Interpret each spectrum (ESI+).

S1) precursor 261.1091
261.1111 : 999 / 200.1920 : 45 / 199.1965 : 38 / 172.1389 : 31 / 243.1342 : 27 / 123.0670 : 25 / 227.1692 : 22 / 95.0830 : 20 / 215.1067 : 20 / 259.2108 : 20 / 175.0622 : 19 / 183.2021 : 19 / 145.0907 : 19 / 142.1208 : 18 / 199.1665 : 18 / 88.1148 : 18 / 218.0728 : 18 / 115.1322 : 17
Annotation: Tentative composition C13H18NaO4+. This ion alone may not settle the call. Observed at 3.5 min.

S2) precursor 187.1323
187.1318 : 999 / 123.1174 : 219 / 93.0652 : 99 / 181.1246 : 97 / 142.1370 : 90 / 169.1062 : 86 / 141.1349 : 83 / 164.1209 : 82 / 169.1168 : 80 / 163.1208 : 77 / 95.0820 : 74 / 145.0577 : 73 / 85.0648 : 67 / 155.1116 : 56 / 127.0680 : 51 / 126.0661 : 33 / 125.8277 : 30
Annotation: Tentative composition C10H19O3+. Observed at 3.5 min.

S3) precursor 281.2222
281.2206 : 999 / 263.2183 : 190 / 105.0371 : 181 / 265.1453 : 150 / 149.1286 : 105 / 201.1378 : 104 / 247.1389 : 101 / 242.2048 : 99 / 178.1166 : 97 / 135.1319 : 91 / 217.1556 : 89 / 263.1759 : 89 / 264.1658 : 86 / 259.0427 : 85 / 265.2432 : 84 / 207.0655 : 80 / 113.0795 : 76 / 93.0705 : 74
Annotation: Tentative composition C16H29N2O2+. A better scan would help confirm this. Observed at 3.6 min.

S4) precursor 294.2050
294.2041 : 999 = C17H28NO3+ (precursor) / 234.1832 : 210 = C15H24NO+ (C2H4O2 lost) / 105.0685 : 133 = C8H9+ (C9H19NO3 lost) / 276.1879 : 106 / 235.1899 : 85 / 192.1049 : 82 / 216.1709 : 58 / 189.1142 : 46 / 277.1986 : 40 / 258.0449 : 38 / 217.1574 : 35 = C15H21O+ (C2H7NO2 lost) / 275.2043 : 33 / 151.1131 : 32 = C10H15O+ (C7H13NO2 lost) / 143.1089 : 27 / 258.1779 : 26 / 278.1711 : 26 / 149.0974 : 22 = C10H13O+ (C7H15NO2 lost) / 237.1557 : 22
Annotation: Tentative composition C17H28NO3+. A better scan would help confirm this. Observed at 3.6 min.

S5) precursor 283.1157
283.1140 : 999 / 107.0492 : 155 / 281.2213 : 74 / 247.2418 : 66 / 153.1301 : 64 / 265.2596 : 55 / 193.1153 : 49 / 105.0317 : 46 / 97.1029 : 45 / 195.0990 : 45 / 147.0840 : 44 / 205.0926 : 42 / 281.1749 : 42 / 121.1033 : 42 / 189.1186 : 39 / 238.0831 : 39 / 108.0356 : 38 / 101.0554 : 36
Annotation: Tentative composition C12H20NaO6+. This ion alone may not settle the call. Observed at 3.6 min.

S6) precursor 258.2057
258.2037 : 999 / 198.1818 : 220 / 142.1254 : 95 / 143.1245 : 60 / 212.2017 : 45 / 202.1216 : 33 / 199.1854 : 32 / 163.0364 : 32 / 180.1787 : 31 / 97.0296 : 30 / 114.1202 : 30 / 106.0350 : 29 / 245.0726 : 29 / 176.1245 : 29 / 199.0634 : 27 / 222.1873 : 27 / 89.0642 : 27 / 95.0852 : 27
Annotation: Tentative composition C14H28NO3+. Observed at 3.6 min.

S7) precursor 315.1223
149.0596 : 999 = C9H9O2+ (*CCOC(=O)c1ccccc1) / 150.0609 : 99 / 105.0335 : 61 = C7H5O+ benzoyl / 227.1283 : 34 / 297.1930 : 30 / 297.2173 : 30 / 299.1859 : 26 / 137.0959 : 21 / 263.1188 : 21 / 297.1501 : 21 / 128.0729 : 21 / 184.1191 : 20 / 189.0681 : 20 / 196.9760 : 20 / 201.1047 : 19 / 197.1137 : 18 / 115.0605 : 18 / 298.2471 : 18
Annotation: [M+H]+ of C18H18O5, probably Diethylene glycol dibenzoate, O=C(OCCOCCOC(=O)c1ccccc1)c1ccccc1. A better scan would help confirm this. Observed at 3.6 min.
Possible structures for C18H18O5 [M+H]+ (probability): 0.86 Diethylene glycol dibenzoate, O=C(OCCOCCOC(=O)c1ccccc1)c1ccccc1 | 0.14 something else

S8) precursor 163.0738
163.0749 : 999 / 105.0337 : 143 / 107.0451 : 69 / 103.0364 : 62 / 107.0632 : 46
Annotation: Tentative composition C10H11O2+. A better scan would help confirm this. Observed at 3.6 min.

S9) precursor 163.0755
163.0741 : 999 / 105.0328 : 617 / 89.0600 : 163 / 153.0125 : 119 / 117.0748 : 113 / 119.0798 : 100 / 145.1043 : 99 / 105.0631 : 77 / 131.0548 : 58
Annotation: Tentative composition C10H11O2+. Observed at 3.7 min.

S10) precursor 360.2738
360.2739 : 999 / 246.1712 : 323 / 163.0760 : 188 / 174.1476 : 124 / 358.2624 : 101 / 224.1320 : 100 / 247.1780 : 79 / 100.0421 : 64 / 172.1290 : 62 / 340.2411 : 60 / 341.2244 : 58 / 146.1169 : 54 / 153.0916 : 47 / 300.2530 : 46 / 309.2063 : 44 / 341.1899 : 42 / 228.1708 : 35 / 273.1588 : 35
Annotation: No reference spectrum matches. Ranked ion formulas (unconfirmed): C19H38NO5+ (60% of fragment height). Precursor loses C2H4O2 to 300.2530. Observed at 3.7 min.

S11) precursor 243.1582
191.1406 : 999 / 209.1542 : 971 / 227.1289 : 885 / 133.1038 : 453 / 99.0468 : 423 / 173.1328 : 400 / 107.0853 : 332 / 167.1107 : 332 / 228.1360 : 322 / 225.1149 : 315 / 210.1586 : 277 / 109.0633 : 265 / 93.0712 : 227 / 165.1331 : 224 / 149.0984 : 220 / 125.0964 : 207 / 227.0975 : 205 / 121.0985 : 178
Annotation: Tentative composition C13H23O4+. Observed at 3.7 min.

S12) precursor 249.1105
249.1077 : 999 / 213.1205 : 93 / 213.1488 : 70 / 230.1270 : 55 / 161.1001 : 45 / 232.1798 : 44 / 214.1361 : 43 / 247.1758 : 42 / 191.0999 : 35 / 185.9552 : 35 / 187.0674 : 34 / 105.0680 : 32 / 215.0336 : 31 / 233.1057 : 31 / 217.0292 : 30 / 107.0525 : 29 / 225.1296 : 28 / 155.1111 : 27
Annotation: The ion is C12H18NaO4+. This ion alone may not settle the call. Observed at 3.7 min.

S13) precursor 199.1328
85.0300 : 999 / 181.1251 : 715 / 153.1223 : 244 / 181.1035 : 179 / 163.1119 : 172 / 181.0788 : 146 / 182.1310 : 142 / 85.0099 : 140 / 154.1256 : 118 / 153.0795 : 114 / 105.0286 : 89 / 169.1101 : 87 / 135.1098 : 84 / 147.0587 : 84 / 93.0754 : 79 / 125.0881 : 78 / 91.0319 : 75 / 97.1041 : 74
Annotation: The ion is C11H19O3+. A better scan would help confirm this. Observed at 3.7 min.

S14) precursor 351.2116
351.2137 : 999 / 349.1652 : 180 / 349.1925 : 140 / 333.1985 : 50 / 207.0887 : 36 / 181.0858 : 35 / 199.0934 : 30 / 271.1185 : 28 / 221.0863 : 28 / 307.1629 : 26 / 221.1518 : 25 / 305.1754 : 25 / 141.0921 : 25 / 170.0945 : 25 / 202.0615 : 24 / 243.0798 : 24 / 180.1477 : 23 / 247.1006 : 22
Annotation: Tentative composition C18H32NaO5+. A better scan would help confirm this. Observed at 3.7 min.

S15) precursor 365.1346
365.1351 : 999 = C20H22NaO5+ (precursor) / 195.0982 : 234 = C9H16NaO3+ (C11H6O2 lost) / 363.1827 : 62 / 195.0466 : 23 / 197.0978 : 20 = C14H13O+ (C6H9NaO4 lost) / 283.1522 : 20 / 363.1375 : 19 / 249.1428 : 19 / 263.1845 : 17 / 197.1316 : 17 / 363.2500 : 17 / 349.1814 : 16 / 193.0882 : 16 = C11H13O3+ (C9H9NaO2 lost) / 311.2241 : 16 / 185.1170 : 15 / 209.1378 : 15 / 309.1835 : 15 / 113.0867 : 15
Annotation: [M+Na]+ of C20H22O5; best candidate, uncertain: Di(propylene glycol) dibenzoate, CC(COCC(C)OC(=O)c1ccccc1)OC(=O)c1ccccc1. This ion alone may not settle the call. Observed at 3.7 min.

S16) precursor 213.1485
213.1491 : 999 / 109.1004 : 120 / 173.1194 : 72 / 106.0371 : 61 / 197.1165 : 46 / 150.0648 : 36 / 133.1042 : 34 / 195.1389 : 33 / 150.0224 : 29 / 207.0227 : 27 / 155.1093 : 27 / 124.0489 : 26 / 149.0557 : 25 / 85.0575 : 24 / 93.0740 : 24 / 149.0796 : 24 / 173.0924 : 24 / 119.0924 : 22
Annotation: Tentative composition C12H21O3+. Observed at 3.7 min.

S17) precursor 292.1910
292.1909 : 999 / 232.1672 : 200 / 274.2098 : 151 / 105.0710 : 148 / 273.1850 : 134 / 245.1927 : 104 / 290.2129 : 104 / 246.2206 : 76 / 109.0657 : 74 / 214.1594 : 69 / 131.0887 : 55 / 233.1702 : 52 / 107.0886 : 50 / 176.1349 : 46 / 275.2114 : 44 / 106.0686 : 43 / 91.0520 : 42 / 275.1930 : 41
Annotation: Tentative composition C17H26NO3+. Observed at 3.8 min.

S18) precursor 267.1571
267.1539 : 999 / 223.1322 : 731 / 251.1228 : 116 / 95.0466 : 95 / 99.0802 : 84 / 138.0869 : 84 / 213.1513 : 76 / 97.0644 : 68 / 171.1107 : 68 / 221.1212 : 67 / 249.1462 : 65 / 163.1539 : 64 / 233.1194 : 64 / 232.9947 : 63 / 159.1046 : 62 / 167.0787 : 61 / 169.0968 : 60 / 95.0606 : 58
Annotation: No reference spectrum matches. Ranked ion formulas (unconfirmed): C11H19N6O2+ (70% of fragment height). Fragments with one fitting formula: 163.1539 C6H19N4O+. Observed at 3.8 min.

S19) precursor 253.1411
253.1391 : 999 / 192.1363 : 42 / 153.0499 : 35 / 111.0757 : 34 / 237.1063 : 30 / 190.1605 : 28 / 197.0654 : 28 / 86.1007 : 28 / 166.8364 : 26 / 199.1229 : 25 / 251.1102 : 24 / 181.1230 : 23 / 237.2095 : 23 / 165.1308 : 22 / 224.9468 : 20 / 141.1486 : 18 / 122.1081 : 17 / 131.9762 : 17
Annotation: Tentative composition C12H22NaO4+. This ion alone may not settle the call. Observed at 3.8 min.

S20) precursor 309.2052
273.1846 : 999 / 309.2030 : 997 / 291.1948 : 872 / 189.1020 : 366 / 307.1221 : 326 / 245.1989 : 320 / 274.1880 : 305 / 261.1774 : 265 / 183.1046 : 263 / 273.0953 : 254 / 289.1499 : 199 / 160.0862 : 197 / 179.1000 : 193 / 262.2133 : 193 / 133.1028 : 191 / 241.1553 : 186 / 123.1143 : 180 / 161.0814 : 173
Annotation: Tentative composition C18H29O4+. Observed at 3.8 min.

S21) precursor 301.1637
283.1554 : 999 = C15H23O5+ (H2O lost) / 225.1123 : 292 = C12H17O4+ (C3H8O2 lost) / 179.1077 : 225 = C11H15O2+ (C4H10O4 lost) / 284.1566 : 178 / 243.1240 : 118 = C12H19O5+ (C3H6O lost) / 112.0791 : 117 / 283.1135 : 114 / 226.1156 : 110 / 161.0956 : 83 = C11H13O+ (C4H12O5 lost) / 133.0932 : 68 / 285.1532 : 61 / 282.1888 : 59 / 299.2007 : 58 / 299.1481 : 55 / 109.1027 : 54 = C8H13+ (C7H12O6 lost) / 283.2160 : 49 / 190.1050 : 48 / 265.1404 : 48
Annotation: Tentative composition C15H25O6+. Observed at 3.8 min.

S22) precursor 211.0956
149.0594 : 999 = C9H9O2+ (*CCOC(=O)c1ccccc1) / 105.0348 : 204 = C7H5O+ benzoyl / 106.0382 : 96 / 150.0623 : 76 / 99.0419 : 56 / 193.0862 : 45 = C11H13O3+ (H2O lost) / 201.1004 : 45 / 182.1076 : 37 / 133.0976 : 37 / 135.1114 : 37 / 183.9861 : 35 / 169.0192 : 32 / 125.1056 : 31 / 95.0885 : 30 / 89.0511 : 28 / 205.9922 : 28 / 163.0740 : 27 / 104.9936 : 26
Annotation: [M+H]+ of C11H14O4, probably 2-(2-Hydroxyethoxy)ethyl benzoate, O=C(OCCOCCO)c1ccccc1. Likely class: Benzene and substituted derivatives. A better scan would help confirm this. Observed at 3.9 min.
Possible structures for C11H14O4 [M+H]+ (probability): 0.76 2-(2-Hydroxyethoxy)ethyl benzoate, O=C(OCCOCCO)c1ccccc1 | 0.24 something else

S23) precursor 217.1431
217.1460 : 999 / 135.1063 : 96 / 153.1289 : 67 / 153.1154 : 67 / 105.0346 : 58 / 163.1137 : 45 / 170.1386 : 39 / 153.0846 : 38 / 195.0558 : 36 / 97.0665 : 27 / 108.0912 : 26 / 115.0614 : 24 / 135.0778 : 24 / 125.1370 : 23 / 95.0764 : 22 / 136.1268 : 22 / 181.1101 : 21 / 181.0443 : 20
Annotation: The ion is C11H21O4+. A better scan would help confirm this. Observed at 3.9 min.

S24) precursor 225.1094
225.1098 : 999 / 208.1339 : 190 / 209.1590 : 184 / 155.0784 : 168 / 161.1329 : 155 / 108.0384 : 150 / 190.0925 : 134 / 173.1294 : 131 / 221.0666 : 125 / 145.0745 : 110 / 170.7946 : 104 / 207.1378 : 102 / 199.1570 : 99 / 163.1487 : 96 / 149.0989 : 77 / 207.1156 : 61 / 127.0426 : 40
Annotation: The ion is C10H18NaO4+. This ion alone may not settle the call. Observed at 3.9 min.

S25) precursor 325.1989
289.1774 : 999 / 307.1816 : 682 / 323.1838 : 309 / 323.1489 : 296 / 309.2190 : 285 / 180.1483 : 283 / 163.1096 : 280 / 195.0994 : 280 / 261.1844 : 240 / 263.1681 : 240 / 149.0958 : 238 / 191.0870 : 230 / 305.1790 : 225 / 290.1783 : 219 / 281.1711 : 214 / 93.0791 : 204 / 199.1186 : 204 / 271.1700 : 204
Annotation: Tentative composition C18H29O5+. A better scan would help confirm this. Much of the strong signal is not assigned to this ion. Observed at 3.9 min.

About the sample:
Sample origin: Homo sapiens
Instrument: maXis
Preparation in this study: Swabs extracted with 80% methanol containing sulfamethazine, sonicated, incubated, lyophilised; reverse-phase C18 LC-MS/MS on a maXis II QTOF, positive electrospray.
Material: skin swab
Treatment: decomposition of donor body outdoors
Clinical group: deceased
Method: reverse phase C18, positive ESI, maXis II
Extract: 80% methanol
Study: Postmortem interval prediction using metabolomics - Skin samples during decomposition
